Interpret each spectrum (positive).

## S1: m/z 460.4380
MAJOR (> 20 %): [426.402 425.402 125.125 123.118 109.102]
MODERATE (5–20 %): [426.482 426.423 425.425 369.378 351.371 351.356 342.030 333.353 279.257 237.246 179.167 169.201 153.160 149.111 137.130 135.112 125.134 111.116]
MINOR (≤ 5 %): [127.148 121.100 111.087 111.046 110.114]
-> Precursor loses H2O + NH3 to 425.402. Fragments with one fitting formula: 135.112 C5H15N2O2+, 125.134 C9H17+, 123.118 C9H15+, 111.116 C8H15+, 109.102 C8H13+. Formula: undetermined. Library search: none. tR 4.3 min. CE 20.

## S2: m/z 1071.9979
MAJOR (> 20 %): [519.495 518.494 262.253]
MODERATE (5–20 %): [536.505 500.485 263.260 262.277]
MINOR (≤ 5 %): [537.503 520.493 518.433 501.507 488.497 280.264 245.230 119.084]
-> Best ion formula, uncertain: C68H131N2O6+. Another ion of the same compound would help confirm this. Confidence 0.82. tR 4.4 min. CE 20.
Peaks: 262.253 = C18H32N+; 500.485 = C34H62NO+; 518.494 = C34H64NO2+

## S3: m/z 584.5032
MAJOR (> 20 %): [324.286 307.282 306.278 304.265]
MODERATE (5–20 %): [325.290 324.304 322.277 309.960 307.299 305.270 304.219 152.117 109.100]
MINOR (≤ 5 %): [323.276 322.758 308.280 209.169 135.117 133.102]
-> C38H66NO3+; most likely C38H65NO3 as [M+H]+. No structure assigned. Confidence 0.82. tR 4.4 min. CE 20.
Chance of each structure for C38H65NO3 [M+H]+: CCC=CCC=CCC=CCCCCCCCC(=O)NCCOC(=O)CCCCCCCC=CCC=CCCCCC (in silico): 11%; none of these: 89%
Peaks: 109.100 = C8H13+; 304.265 = C20H34NO+; 306.278 = C20H36NO+; 307.299 = C21H39O+; 322.277 = C20H36NO2+

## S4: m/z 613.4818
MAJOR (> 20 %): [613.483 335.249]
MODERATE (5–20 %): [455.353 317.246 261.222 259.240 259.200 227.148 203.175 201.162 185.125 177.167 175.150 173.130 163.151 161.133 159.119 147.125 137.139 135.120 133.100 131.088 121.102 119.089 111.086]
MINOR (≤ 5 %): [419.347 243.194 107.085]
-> The ion is C39H65O5+. Another ion of the same compound would help confirm this. tR 4.5 min. CE 20.

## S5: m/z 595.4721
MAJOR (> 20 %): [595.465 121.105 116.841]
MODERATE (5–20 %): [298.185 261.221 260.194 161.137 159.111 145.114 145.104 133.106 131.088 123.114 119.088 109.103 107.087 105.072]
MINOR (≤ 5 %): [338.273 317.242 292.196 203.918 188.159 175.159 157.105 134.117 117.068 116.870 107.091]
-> Fragments with one fitting formula: 134.117 C6H16NO2+, 107.087 C8H11+. Formula: undetermined. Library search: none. tR 4.5 min. CE 20.

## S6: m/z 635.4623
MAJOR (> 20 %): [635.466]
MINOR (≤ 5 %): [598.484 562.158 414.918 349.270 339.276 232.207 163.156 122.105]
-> Best ion formula, uncertain: C39H64NaO5+. Another ion of the same compound would help confirm this. tR 4.5 min. CE 20.

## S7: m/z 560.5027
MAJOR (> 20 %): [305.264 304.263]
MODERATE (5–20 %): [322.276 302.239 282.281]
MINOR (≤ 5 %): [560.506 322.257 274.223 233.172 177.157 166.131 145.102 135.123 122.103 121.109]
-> A weak lead: Cer 36:4;O2, C36H65NO3, [M+H]+. A better scan would help confirm this. Confidence 0.69. tR 4.7 min. CE 20.
Peaks: 282.281 = C18H36NO+; 304.263 = C20H34NO+; 322.276 = C20H36NO2+; 560.506 = precursor

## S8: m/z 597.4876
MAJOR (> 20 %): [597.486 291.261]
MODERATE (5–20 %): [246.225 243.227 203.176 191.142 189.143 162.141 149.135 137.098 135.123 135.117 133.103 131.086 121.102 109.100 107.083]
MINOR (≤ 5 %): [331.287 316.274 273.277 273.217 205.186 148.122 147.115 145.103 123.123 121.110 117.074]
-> Fragments with one fitting formula: 135.117 C10H15+, 131.086 C10H11+, 121.102 C9H13+. Formula: undetermined. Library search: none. tR 4.8 min. CE 20.

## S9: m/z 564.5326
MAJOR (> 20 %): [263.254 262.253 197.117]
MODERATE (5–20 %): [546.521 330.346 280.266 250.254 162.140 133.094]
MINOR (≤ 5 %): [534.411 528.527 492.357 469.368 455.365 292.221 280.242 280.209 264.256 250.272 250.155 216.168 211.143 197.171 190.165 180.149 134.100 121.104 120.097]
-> A weak lead: Cer 36:2;O2, C36H69NO3, [M+H]+. Confidence 0.58. tR 4.9 min. CE 20.
Peaks: 197.117 = C11H17O3+; 250.254 = C17H32N+; 262.253 = C18H32N+; 280.266 = C18H34NO+; 546.521 = C36H68NO2+ (H2O lost)

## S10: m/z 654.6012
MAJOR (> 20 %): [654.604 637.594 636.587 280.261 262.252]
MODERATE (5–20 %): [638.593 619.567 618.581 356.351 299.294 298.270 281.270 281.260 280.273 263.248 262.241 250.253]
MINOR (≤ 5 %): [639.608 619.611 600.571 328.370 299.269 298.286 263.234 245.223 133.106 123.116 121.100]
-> A weak lead: Cer 40:1;O4, C40H79NO5, [M+H]+. Confidence 0.58. tR 5.4 min. CE 20.
Peaks: 121.100 = C9H13+; 250.253 = C17H32N+; 262.252 = C18H32N+; 263.234 = C18H31O+; 280.261 = C18H34NO+; 299.294 = C19H39O2+; 356.351 = C22H46NO2+; 618.581 = C40H76NO3+ (2 H2O lost); 619.567 = C40H75O4+ (H2O + NH3 lost); 636.587 = C40H78NO4+ (H2O lost); 654.604 = precursor

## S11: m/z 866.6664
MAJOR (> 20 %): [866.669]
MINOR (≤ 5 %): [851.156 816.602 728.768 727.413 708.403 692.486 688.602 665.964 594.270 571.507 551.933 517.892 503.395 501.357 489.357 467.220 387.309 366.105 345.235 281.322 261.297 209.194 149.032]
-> The ion is C48H93NNaO10+. Another ion of the same compound would help confirm this. tR 5.4 min. CE 20.

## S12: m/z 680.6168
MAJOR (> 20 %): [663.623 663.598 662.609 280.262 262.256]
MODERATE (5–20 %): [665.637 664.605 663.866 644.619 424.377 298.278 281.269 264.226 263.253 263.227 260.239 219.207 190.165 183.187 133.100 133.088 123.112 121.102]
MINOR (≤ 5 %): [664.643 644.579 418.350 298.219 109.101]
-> Best ion formula, uncertain: C42H82NO5+. Confidence 0.83. tR 5.5 min. CE 20.
Peaks: 121.102 = C9H13+; 133.100 = C10H13+; 260.239 = C18H30N+; 280.262 = C18H34NO+; 298.219 = C20H28NO+; 418.350 = C23H48NO5+; 424.377 = C26H50NO3+; 662.609 = C42H80NO4+ (H2O lost); 663.598 = C42H79O5+ (NH3 lost)

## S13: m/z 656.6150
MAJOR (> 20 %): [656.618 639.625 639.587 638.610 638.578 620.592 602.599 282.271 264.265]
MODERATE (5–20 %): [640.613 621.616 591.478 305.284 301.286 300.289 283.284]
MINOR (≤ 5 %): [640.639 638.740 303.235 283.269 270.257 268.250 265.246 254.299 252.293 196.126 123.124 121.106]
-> Best ion formula, uncertain: C40H82NO5+. Much of the strong signal is not assigned to this ion. tR 5.6 min. CE 20.

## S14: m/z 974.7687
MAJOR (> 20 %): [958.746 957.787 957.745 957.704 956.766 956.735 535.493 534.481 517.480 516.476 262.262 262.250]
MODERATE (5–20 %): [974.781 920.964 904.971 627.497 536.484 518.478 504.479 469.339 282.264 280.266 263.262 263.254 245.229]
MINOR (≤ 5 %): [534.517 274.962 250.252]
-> Precursor loses NH3 to 957.745, H2O to 956.766. Formula: undetermined. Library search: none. tR 5.8 min. CE 20.

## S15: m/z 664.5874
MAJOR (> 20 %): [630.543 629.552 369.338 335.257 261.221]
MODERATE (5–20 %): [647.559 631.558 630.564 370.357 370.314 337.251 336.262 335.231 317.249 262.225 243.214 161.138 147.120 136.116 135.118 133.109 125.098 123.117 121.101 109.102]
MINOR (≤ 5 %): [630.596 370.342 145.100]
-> The ion is C41H78NO5+. Likely class: Glycerolipids. A better scan would help confirm this. Confidence 0.95. tR 6.0 min. CE 20.
Peaks: 109.102 = C8H13+; 121.101 = C9H13+; 123.117 = C9H15+; 125.098 = C8H13O+; 135.118 = C10H15+; 145.100 = C11H13+; 261.221 = C18H29O+; 317.249 = C21H33O2+; 335.257 = C21H35O3+; 337.251 = C24H33O+; 369.338 = C23H45O3+; 629.552 = C41H73O4+ (H2O + NH3 lost); 630.543 = C40H72NO4+ (CH6O lost); 647.559 = C41H75O5+ (NH3 lost)

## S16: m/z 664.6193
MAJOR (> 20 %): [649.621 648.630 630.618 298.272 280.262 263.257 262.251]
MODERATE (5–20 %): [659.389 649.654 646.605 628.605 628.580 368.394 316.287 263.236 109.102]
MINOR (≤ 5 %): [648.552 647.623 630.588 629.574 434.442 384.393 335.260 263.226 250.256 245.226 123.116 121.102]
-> The ion is C42H82NO4+. tR 6.1 min. CE 20.

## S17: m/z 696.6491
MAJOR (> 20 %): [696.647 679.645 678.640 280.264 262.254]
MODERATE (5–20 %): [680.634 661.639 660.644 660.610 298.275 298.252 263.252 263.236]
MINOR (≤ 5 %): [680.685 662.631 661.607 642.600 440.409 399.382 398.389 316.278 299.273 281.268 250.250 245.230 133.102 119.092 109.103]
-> A weak lead: Cer 43:1;O4, C43H85NO5, [M+H]+. Confidence 0.65. tR 6.2 min. CE 20.
Peaks: 262.254 = C18H32N+; 263.236 = C18H31O+; 280.264 = C18H34NO+; 298.252 = C21H32N+; 298.275 = C18H36NO2+; 678.640 = C43H84NO4+ (H2O lost); 696.647 = precursor

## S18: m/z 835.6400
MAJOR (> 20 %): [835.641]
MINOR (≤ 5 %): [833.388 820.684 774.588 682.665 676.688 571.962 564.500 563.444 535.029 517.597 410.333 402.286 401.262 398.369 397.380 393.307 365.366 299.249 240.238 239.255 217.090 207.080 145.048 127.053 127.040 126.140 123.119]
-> The ion is C51H88NaO7+. Another ion of the same compound would help confirm this. tR 6.3 min. CE 20.

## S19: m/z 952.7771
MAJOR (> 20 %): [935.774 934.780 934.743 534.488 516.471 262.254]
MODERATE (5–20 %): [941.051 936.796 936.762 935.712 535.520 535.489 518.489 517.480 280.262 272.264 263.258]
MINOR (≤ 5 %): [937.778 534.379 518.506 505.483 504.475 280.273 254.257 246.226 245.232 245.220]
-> C56H106NO10+; most likely C56H105NO10 as [M+H]+. No structure assigned. Likely class: Sphingolipids. Confidence 0.87. tR 6.3 min. CE 20.
Chance of each structure for C56H105NO10 [M+H]+: CCCCCCCCCC=CCCC=CC(O)C(COC1OC(CO)C(O)C(O)C1OC(=O)CCCCCCCCCCCCCCC)NC(=O)C(O)CCCCCCCCCCCCCC (in silico): 9%; CCCCCCC=CCCCCCCCCC(O)C(=O)NC(COC1OC(CO)C(O)C(O)C1OC(=O)CCCCCCCCCCCCCCC)C(O)C=CCCCCCCCCCCC: 6%; CCCCCCCCCC=CCCCCC(O)C(=O)NC(COC1OC(CO)C(O)C(O)C1OC(=O)CCCCCCCCCCCCCCC)C(O)C=CCCCCCCCCCCCC: 3%; none of these: 82%
Peaks: 262.254 = C18H32N+; 280.262 = C18H34NO+; 518.489 = C34H64NO2+; 534.488 = C34H64NO3+; 934.780 = C56H104NO9+ (H2O lost)

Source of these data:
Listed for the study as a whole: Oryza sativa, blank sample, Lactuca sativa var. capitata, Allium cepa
Mass spectrometer: Waters Xevo G2 Q-Tof
Run details: tissue: fruit storage parenchyma(fruit flesh); organism: Cucurbita pepo var. melopepo
Project: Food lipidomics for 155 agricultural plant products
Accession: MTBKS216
